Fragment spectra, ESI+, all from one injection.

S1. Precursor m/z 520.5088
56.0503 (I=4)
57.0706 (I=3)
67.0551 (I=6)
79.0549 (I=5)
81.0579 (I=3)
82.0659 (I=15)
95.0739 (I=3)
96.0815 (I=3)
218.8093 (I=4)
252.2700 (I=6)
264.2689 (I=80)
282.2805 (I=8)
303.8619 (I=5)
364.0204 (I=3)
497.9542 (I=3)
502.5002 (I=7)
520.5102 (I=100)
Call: The ion is C34H66NO2+. Observed at 14.0 min.

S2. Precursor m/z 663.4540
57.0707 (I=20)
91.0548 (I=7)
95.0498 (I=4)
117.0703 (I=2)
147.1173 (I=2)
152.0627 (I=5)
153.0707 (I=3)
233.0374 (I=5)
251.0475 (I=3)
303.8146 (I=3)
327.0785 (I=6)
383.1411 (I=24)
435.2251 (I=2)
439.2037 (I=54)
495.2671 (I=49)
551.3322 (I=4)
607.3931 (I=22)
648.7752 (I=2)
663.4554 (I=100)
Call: By mass alone: 95.0498 C6H7O+, 91.0548 C7H7+. Observed at 14.2 min.

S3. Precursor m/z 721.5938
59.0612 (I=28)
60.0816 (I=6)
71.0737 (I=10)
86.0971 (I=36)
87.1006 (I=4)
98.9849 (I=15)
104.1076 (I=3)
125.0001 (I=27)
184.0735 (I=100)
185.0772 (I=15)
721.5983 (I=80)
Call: The ion is C40H83NO7P+. Likely class: Glycerophospholipids. What was isolated is the M+1 isotope of that ion. Estimated probability 0.98. Observed at 14.3 min.

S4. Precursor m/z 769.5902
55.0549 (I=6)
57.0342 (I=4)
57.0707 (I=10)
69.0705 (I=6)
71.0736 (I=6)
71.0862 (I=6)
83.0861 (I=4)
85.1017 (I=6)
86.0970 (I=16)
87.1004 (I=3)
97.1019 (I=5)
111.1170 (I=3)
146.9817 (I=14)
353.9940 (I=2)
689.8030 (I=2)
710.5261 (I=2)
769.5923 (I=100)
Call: A weak lead: PC O-34:1, C42H84NO7P, [M+Na]+. What was isolated is the M+1 isotope of that ion. Estimated probability 0.61. Observed at 14.4 min.

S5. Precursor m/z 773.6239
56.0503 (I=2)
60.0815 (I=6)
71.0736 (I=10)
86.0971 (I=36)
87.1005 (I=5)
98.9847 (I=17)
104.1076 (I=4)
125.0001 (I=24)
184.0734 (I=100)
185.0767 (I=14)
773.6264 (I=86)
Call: Probably PC O-36:2, C44H86NO7P, as [M+H]+. What was isolated is the M+1 isotope of that ion. Estimated probability 0.89. Observed at 14.4 min.

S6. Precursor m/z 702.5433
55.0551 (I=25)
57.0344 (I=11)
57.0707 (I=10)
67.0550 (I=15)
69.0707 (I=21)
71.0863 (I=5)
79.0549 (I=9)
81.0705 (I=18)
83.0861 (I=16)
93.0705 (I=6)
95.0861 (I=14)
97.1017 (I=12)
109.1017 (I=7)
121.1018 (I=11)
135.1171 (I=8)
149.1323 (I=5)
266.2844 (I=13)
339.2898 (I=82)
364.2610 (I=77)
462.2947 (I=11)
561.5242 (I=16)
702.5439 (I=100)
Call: The ion is C39H77NO7P+. Observed at 14.5 min.

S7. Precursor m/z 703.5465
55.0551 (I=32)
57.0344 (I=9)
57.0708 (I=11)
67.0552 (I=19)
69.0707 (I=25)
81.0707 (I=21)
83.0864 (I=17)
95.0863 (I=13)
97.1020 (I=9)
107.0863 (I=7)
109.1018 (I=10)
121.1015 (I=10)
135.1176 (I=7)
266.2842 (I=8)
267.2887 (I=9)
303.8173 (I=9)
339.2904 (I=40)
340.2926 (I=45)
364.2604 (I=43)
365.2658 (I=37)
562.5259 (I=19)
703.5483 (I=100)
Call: The ion is C39H77NO7P+. Likely class: Glycerophospholipids. What was isolated is the M+1 isotope of that ion. Estimated probability 0.97. Observed at 14.5 min.

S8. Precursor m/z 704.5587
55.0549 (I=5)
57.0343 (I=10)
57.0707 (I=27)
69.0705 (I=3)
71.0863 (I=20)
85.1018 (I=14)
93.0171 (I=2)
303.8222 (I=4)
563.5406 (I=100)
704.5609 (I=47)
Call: The ion is C39H79NO7P+. Observed at 14.6 min.

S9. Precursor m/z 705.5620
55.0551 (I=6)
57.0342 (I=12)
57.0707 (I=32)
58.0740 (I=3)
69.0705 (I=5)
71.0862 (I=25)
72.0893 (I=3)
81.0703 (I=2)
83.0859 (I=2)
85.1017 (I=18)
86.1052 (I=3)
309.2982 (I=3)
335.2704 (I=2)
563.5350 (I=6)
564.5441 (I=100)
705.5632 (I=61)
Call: The ion is C39H79NO7P+. Likely class: Glycerophospholipids. What was isolated is the M+1 isotope of that ion. Estimated probability 0.95. Observed at 14.6 min.

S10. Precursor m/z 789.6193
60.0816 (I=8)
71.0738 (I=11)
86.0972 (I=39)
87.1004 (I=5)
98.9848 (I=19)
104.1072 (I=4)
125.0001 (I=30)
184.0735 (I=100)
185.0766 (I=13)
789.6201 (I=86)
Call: [M+H]+ of PC 36:1, C44H86NO8P. What was isolated is the M+1 isotope of that ion. Estimated probability 0.90. Observed at 14.7 min.

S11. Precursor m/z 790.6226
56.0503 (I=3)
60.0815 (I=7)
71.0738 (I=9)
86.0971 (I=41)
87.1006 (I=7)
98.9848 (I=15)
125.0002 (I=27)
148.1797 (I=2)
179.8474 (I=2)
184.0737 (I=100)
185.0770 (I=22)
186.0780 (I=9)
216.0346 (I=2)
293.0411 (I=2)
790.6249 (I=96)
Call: A weak lead: PC 36:1, C44H86NO8P, [M+H]+. What was isolated is the M+2 isotope of that ion. Estimated probability 0.51. Observed at 14.7 min.

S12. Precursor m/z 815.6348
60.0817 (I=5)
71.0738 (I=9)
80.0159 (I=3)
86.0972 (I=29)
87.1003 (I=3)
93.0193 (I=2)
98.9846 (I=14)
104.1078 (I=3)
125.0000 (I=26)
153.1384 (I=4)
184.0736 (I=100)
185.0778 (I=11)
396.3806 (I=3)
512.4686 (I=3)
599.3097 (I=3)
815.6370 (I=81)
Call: [M+H]+ of PC 38:2, C46H88NO8P. What was isolated is the M+1 isotope of that ion. Estimated probability 0.92. Observed at 14.7 min.

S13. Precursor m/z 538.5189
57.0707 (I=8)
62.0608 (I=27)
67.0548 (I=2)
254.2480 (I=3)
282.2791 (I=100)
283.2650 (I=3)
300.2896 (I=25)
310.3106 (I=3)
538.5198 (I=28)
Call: By mass alone: 62.0608 C2H8NO+, 57.0707 C4H9+. Observed at 14.8 min.

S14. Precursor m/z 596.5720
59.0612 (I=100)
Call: By mass alone: 59.0612 C2H7N2+. Ranked ion formulas (unconfirmed): C36H74N3O3+ (49% of fragment height). Observed at 14.8 min.

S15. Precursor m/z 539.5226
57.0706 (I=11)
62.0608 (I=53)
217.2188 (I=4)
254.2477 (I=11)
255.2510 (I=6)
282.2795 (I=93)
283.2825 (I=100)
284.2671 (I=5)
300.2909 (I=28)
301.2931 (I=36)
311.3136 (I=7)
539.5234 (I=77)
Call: The ion is C34H68NO3+. What was isolated is the M+1 isotope of that ion. Observed at 14.9 min.

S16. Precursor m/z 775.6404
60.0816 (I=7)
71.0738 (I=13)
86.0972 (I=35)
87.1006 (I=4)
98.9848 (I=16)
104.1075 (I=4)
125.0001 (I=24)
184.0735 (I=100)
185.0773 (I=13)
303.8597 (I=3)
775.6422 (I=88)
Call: [M+H]+ of PC O-36:1, C44H88NO7P. What was isolated is the M+1 isotope of that ion. Estimated probability 0.92. Observed at 15.1 min.

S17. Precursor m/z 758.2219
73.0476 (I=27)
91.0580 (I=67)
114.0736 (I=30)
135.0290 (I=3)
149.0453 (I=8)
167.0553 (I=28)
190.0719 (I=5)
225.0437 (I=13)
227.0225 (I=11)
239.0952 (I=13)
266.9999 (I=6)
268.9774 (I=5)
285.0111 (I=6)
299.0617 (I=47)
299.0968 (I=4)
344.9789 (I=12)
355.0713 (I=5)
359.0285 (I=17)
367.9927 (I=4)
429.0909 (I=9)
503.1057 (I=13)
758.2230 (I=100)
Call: Reads as siloxane background ion. Estimated probability 0.95. Observed at 15.2 min.

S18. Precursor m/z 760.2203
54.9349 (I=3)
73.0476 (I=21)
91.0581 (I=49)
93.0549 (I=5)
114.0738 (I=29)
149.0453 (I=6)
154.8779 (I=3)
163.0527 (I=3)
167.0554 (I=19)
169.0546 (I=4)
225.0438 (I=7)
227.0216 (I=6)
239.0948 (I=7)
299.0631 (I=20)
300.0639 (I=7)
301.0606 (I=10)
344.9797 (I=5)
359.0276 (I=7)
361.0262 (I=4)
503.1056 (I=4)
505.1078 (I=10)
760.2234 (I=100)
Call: Reads as siloxane background ion. Estimated probability 0.95. Observed at 15.2 min.

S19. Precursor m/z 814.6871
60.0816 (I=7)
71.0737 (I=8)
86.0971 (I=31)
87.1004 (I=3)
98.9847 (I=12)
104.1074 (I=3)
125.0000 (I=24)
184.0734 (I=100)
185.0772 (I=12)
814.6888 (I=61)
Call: The ion is C47H94N2O6P+. What was isolated is the M+1 isotope of that ion. Observed at 15.3 min.

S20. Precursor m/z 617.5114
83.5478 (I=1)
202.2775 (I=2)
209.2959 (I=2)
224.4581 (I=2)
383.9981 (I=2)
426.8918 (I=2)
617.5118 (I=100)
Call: The ion is C37H70NaO5+. This ion alone may not settle the call. Observed at 15.4 min.

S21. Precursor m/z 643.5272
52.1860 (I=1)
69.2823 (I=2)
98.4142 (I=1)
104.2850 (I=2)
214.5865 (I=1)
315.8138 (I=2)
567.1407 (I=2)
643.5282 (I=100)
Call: The ion is C39H72NaO5+. This ion alone may not settle the call. Observed at 15.4 min.

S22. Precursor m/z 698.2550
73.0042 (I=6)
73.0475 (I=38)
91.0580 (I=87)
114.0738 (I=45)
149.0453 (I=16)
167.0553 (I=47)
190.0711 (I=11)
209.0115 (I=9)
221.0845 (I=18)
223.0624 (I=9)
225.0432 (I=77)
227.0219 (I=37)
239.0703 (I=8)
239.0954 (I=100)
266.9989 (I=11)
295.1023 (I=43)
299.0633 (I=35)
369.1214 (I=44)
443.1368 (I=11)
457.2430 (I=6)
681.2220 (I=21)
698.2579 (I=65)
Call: Reads as siloxane background ion. Estimated probability 0.95. Observed at 15.4 min.

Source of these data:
Organism: Mus musculus
Mass spectrometer: Thermo Q Exactive HF hybrid Orbitrap
This injection: material: Cultured cells; treatment: vehicle; vehicle: Vehicle; chromatography: HILIC; WatersTM CSH-C18 (2.1 x100 mm, 1.7 μm)
Data set: Targeting Pancreatic Cancer Metabolic Dependencies through Glutamine Antagonism (Lipidomics mus musculus)
